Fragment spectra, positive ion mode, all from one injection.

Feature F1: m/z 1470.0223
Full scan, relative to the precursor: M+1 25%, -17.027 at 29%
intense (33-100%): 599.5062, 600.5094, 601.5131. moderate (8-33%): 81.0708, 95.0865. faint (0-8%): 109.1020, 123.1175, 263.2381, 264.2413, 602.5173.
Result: By mass alone: 123.1175 C9H15+, 109.1020 C8H13+, 95.0865 C7H11+, 81.0708 C6H9+. No confident formula. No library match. It comes off at 932 s. Energy setting: 25.

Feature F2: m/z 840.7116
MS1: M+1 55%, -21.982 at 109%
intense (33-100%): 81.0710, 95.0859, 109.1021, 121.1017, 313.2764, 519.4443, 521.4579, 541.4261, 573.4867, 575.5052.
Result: Composition C53H94NO6+; not identified further. Class: Glycerolipids. Estimated probability 0.99. It comes off at 933 s. Energy setting: 25.
Annotated peaks: 81.0710 C6H9+; 95.0859 C7H11+; 109.1021 C8H13+; 121.1017 C9H13+; 313.2764 C19H37O3+; 519.4443 C33H59O4+

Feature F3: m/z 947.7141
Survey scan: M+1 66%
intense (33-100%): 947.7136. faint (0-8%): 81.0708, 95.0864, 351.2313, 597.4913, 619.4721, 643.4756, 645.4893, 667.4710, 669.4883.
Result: Composition C61H96NaO6+; not identified further. Class: Glycerolipids. Estimated probability 0.95. It comes off at 933 s. Energy setting: 25.
Annotated peaks: 81.0708 C6H9+; 95.0864 C7H11+; 351.2313 C22H32NaO2+; 645.4893 C41H66NaO4+; 947.7136 C61H96NaO6+ (precursor)

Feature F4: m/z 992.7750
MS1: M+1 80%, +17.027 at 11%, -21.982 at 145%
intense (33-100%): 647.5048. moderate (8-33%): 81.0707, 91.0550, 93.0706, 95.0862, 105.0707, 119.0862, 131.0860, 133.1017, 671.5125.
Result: Composition C65H102NO6+; not identified further. Class: Glycerolipids. Estimated probability 1.00. It comes off at 934 s. Energy setting: 25.
Annotated peaks: 81.0707 C6H9+; 91.0550 C7H7+; 93.0706 C7H9+; 95.0862 C7H11+; 105.0707 C8H9+; 119.0862 C9H11+; 131.0860 C10H11+; 133.1017 C10H13+; 671.5125 C48H65NO+•

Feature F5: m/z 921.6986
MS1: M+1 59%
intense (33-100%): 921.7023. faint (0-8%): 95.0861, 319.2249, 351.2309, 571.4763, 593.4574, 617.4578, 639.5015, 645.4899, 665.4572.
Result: Tentative composition C59H94NaO6+. It comes off at 935 s. Energy setting: 25.
Annotated peaks: 95.0861 C7H11+; 593.4574 C37H62NaO4+; 617.4578 C39H62NaO4+; 645.4899 C41H66NaO4+; 665.4572 C43H62NaO4+; 921.7023 C59H94NaO6+ (precursor)

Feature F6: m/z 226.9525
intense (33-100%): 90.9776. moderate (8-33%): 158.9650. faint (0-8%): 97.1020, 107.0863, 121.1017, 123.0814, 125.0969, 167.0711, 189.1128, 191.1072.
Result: Likely salt cluster ion: C3HO4F3Na3+. Estimated probability 0.97. The spectrum may be mixed. It comes off at 935 s. Energy setting: 25.

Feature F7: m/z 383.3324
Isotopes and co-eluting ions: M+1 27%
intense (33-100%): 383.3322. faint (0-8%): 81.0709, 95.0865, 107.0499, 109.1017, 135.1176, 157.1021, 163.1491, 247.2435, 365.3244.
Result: [M+H]+ of C27H42O; best candidate, uncertain: 3,5-cholestadien-7-one, CC(C)CCCC(C)C1CCC2C3C(=O)C=C4C=CCCC4(C)C3CCC12C. Class: Steroids and steroid derivatives. Estimated probability 0.51. It comes off at 936 s. Energy setting: 25.
Structure candidates, most likely first: 3,5-cholestadien-7-one, CC(C)CCCC(C)C1CCC2C3C(=O)C=C4C=CCCC4(C)C3CCC12C as [M+H]+: 51%; CC(C)CCCC(C)C1CCC2C3=CC=C4CC(=O)CCC4(C)C3CCC21C as [M+H]+: 13%; 7-Oxocholesterol, CC(C)CCCC(C)C1CCC2C3C(=O)C=C4CC(O)CCC4(C)C3CCC12C as [M+H-H2O]+: 4%; CC(C)CCCC(C)C1CCC2C3C(C=O)=C4C=CCCC4(C)C3CCC12C as [M+H]+: 4%; not listed: 28%
Annotated peaks: 81.0709 C6H9+; 95.0865 C7H11+; 107.0499 C7H7O+; 109.1017 C8H13+; 135.1176 C10H15+; 157.1021 C12H13+; 163.1491 C12H19+; 247.2435 C18H31+; 365.3244 C27H41+; 383.3322 C27H43O+ (precursor)

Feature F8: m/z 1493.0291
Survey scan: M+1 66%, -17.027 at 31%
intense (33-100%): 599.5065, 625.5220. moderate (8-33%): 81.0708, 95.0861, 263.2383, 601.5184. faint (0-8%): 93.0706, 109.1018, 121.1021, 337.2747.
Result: Tentative composition C83H148NO17P2+. Some main peaks are unassigned, so the spectrum may be mixed. It comes off at 937 s. Energy setting: 25.

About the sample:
Organism or sample type: Mus musculus
MS platform: Thermo Q Exactive Plus Orbitrap
Study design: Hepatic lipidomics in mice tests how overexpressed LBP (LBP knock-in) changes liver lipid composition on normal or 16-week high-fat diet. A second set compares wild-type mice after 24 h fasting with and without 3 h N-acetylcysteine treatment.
Sample metadata: treatment: normal diet; method: positive mode, reversed phase C18; time: 16 weeks; material: liver; genotype: LBP overexpression knock-in (LBP KI/KI)
Title: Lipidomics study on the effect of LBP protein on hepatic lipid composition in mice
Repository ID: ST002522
